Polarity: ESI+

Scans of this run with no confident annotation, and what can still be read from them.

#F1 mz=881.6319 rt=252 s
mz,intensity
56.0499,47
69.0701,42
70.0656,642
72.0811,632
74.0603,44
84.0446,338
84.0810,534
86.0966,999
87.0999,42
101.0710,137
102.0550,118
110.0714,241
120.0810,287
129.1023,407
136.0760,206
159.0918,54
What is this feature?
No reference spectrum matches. No confident formula. By mass alone: 159.0918 C10H11N2+, 136.0760 C8H10NO+, 129.1023 C6H13N2O+, 120.0810 C8H10N+, 110.0714 C5H8N3+, 102.0550 C4H8NO2+, 101.0710 C4H9N2O+, 86.0966 C5H12N+, 84.0810 C5H10N+, 84.0446 C4H6NO+, 72.0811 C4H10N+, 70.0656 C4H8N+.

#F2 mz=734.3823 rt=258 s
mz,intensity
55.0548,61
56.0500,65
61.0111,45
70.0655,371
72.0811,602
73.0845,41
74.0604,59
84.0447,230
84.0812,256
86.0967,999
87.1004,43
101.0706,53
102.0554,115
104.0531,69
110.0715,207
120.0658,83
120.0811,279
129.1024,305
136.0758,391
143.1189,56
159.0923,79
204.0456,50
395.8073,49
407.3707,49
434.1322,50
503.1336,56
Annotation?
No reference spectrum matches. No confident formula. By mass alone: 159.0923 C10H11N2+, 136.0758 C8H10NO+, 129.1024 C6H13N2O+, 120.0811 C8H10N+, 120.0658 C4H10NO3+, 110.0715 C5H8N3+, 102.0554 C4H8NO2+, 101.0706 C4H9N2O+, 86.0967 C5H12N+, 84.0812 C5H10N+, 84.0447 C4H6NO+, 74.0604 C3H8NO+, 72.0811 C4H10N+, 70.0655 C4H8N+, 56.0500 C3H6N+, 55.0548 C4H7+.

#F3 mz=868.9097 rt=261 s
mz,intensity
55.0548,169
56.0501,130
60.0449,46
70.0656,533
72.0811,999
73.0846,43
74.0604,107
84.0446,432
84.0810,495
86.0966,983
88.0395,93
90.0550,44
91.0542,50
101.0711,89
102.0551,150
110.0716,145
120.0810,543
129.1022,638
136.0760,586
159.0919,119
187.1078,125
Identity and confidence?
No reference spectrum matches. No confident formula. By mass alone: 159.0919 C10H11N2+, 136.0760 C8H10NO+, 129.1022 C6H13N2O+, 120.0810 C8H10N+, 110.0716 C5H8N3+, 102.0551 C4H8NO2+, 101.0711 C4H9N2O+, 88.0395 C3H6NO2+, 86.0966 C5H12N+, 84.0810 C5H10N+, 84.0446 C4H6NO+, 74.0604 C3H8NO+, 72.0811 C4H10N+, 70.0656 C4H8N+, 56.0501 C3H6N+, 55.0548 C4H7+.

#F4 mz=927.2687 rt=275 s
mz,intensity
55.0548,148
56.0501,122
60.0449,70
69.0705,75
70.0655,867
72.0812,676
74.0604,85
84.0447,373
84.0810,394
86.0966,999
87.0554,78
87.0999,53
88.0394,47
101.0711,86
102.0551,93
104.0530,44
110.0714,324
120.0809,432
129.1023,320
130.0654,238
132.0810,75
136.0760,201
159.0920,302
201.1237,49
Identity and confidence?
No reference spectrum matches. No confident formula. By mass alone: 159.0920 C10H11N2+, 136.0760 C8H10NO+, 132.0810 C9H10N+, 130.0654 C9H8N+, 129.1023 C6H13N2O+, 120.0809 C8H10N+, 110.0714 C5H8N3+, 102.0551 C4H8NO2+, 101.0711 C4H9N2O+, 87.0554 C3H7N2O+, 86.0966 C5H12N+, 84.0810 C5H10N+, 84.0447 C4H6NO+, 74.0604 C3H8NO+, 72.0812 C4H10N+, 70.0655 C4H8N+, 69.0705 C5H9+, 60.0449 C2H6NO+, 56.0501 C3H6N+, 55.0548 C4H7+.

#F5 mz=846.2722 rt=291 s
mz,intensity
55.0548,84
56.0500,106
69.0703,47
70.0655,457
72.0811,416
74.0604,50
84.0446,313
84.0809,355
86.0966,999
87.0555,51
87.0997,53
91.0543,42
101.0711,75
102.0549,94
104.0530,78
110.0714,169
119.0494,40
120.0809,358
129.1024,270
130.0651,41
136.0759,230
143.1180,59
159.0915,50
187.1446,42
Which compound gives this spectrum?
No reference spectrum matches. No confident formula. By mass alone: 143.1180 C7H15N2O+, 136.0759 C8H10NO+, 129.1024 C6H13N2O+, 120.0809 C8H10N+, 110.0714 C5H8N3+, 102.0549 C4H8NO2+, 101.0711 C4H9N2O+, 87.0555 C3H7N2O+, 86.0966 C5H12N+, 84.0809 C5H10N+, 84.0446 C4H6NO+, 74.0604 C3H8NO+, 72.0811 C4H10N+, 70.0655 C4H8N+, 56.0500 C3H6N+, 55.0548 C4H7+.

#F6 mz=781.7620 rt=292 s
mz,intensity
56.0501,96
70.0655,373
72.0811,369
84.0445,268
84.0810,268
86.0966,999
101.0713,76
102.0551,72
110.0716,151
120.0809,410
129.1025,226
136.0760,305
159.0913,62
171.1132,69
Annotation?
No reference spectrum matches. No confident formula. By mass alone: 171.1132 C8H15N2O2+, 159.0913 C10H11N2+, 136.0760 C8H10NO+, 129.1025 C6H13N2O+, 120.0809 C8H10N+, 110.0716 C5H8N3+, 102.0551 C4H8NO2+, 101.0713 C4H9N2O+, 86.0966 C5H12N+, 84.0810 C5H10N+, 84.0445 C4H6NO+, 72.0811 C4H10N+, 70.0655 C4H8N+, 56.0501 C3H6N+.

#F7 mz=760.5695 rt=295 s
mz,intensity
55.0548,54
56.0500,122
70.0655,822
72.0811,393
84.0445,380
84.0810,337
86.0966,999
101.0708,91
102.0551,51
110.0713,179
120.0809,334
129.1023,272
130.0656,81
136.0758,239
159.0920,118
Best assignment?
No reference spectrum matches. No confident formula. By mass alone: 159.0920 C10H11N2+, 136.0758 C8H10NO+, 130.0656 C9H8N+, 129.1023 C6H13N2O+, 120.0809 C8H10N+, 110.0713 C5H8N3+, 102.0551 C4H8NO2+, 101.0708 C4H9N2O+, 86.0966 C5H12N+, 84.0810 C5H10N+, 84.0445 C4H6NO+, 72.0811 C4H10N+, 70.0655 C4H8N+, 56.0500 C3H6N+, 55.0548 C4H7+.

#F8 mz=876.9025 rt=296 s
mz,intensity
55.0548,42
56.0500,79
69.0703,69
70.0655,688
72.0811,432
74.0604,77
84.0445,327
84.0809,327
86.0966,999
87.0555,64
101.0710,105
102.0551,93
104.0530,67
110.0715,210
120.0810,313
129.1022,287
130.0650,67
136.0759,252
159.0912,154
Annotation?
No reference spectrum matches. No confident formula. By mass alone: 159.0912 C10H11N2+, 136.0759 C8H10NO+, 130.0650 C9H8N+, 129.1022 C6H13N2O+, 120.0810 C8H10N+, 110.0715 C5H8N3+, 102.0551 C4H8NO2+, 101.0710 C4H9N2O+, 87.0555 C3H7N2O+, 86.0966 C5H12N+, 84.0809 C5H10N+, 84.0445 C4H6NO+, 74.0604 C3H8NO+, 72.0811 C4H10N+, 70.0655 C4H8N+, 69.0703 C5H9+, 56.0500 C3H6N+.
